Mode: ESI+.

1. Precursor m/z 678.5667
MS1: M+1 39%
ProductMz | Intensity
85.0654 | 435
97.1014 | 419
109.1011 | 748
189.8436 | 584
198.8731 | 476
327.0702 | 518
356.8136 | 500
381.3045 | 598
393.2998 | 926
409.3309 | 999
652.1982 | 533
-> Best ion formula, uncertain: C41H76NO6+. Retention 1023 s. Energy setting: 30.

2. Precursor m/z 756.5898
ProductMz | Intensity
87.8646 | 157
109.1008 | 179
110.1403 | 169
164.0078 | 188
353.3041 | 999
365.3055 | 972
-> Peaks explained: 365.3055 C23H41O3+, 353.3041 C22H41O3+. Best ion formula, uncertain: C43H83NO7P+. Class: Glycerophospholipids. (p = 0.88) The spectrum may be mixed. Retention 1023 s. Energy setting: 30.

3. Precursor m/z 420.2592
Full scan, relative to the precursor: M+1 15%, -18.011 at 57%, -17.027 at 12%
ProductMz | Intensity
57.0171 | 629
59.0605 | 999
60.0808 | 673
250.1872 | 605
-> Best ion formula, uncertain: C20H38NO8+. A better scan would help confirm this. Some main peaks are unassigned, so the spectrum may be mixed. Retention 1021 s. Energy setting: 30.

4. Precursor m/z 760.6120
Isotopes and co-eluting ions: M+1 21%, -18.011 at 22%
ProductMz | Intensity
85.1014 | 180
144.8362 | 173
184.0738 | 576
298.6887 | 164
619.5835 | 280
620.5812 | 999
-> Best ion formula, uncertain: C43H85NO7P+. The selected precursor is its M+2 isotope peak. Retention 1022 s. Energy setting: 30.

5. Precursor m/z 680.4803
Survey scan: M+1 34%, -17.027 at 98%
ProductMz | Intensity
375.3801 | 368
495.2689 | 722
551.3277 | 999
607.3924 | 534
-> [M+NH4]+ of C42H63O4P; best candidate, uncertain: Tris(2,4-di-tert-butylphenyl)phosphate, CC(C)(C)c1ccc(OP(=O)(Oc2ccc(C(C)(C)C)cc2C(C)(C)C)Oc2ccc(C(C)(C)C)cc2C(C)(C)C)c(C(C)(C)C)c1. Retention 1021 s. Energy setting: 30.

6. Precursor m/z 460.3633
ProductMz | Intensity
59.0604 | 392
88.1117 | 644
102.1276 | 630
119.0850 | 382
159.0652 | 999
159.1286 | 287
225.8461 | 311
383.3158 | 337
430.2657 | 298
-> Fragment formulas: 159.0652 C7H11O4+, 119.0850 C9H11+. Best ion formula, uncertain: C25H50NO6+. (p = 0.80) The spectrum may be mixed. Retention 1021 s. Energy setting: 30.

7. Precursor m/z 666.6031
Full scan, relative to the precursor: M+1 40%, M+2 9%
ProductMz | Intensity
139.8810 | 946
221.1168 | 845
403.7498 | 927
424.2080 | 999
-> Best ion formula, uncertain: C41H80NO5+. A better scan would help confirm this. Some main peaks are unassigned, so the spectrum may be mixed. Retention 1021 s. Energy setting: 30.

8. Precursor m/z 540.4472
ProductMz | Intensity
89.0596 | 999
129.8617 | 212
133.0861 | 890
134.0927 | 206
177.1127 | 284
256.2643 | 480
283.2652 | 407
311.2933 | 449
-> Tentatively CCCCCCCCCCCCCCOCCOCCOCCOCCOCCOCCOCCO or a related isomer (C28H58O8, [M+NH4]+). (p = 0.51) The spectrum may be mixed. Retention 1023 s. Energy setting: 30.
Chance of each structure for C28H58O8 [M+NH4]+: CCCCCCCCCCCCCCOCCOCCOCCOCCOCCOCCOCCO: 0.51; not listed: 0.49

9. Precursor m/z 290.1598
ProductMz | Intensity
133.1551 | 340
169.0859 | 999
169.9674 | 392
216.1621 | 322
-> The ion is C13H24NO6+. A better scan would help confirm this. The spectrum may be mixed. Retention 1021 s. Energy setting: 30.

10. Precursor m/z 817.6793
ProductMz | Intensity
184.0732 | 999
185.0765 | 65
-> Probably SM 41:1;O3, C46H93N2O7P, as [M+H]+. This ion alone may not settle the call. (p = 0.71) The spectrum may be mixed. Retention 1024 s. Energy setting: 30.

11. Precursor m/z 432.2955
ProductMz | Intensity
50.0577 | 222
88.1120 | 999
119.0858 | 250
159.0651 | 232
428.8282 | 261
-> Best ion formula, uncertain: C22H42NO7+. A better scan would help confirm this. (p = 0.88) The spectrum may be mixed. Retention 1022 s. Energy setting: 30.

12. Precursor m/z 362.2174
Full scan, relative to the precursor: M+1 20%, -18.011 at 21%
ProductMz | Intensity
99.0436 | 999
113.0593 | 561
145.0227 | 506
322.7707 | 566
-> Assigned ions: 113.0593 C6H9O2+, 99.0436 C5H7O2+. Best ion formula, uncertain: C17H32NO7+. (p = 0.54). Retention 1021 s. Energy setting: 30.

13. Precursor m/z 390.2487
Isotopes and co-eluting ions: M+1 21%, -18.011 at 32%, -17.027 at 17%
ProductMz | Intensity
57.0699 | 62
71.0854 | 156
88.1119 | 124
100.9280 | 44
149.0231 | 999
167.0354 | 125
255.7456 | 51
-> Low-mass fragments fit 88.1119 C5H14N+, 71.0854 C5H11+, 57.0699 C4H9+. No formula scored well. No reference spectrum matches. Retention 1022 s. Energy setting: 30.

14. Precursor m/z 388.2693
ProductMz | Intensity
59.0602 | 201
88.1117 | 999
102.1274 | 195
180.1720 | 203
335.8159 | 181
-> Best ion formula, uncertain: C20H38NO6+. This ion alone may not settle the call. (p = 0.68) The spectrum may be mixed. Retention 1021 s. Energy setting: 30.

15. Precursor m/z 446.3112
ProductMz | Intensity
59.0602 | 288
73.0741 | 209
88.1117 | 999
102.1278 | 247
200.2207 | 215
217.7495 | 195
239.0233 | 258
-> Low-mass fragments fit 102.1278 C6H16N+, 88.1117 C5H14N+, 59.0602 C2H7N2+. No formula scored well. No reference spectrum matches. The spectrum may be mixed. Retention 1023 s. Energy setting: 30.

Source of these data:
Mass spectrometer: Thermo Orbitrap ID-X Tribrid
Run type: pooled QC
Method: positive mode lipidomics, C18
Sample: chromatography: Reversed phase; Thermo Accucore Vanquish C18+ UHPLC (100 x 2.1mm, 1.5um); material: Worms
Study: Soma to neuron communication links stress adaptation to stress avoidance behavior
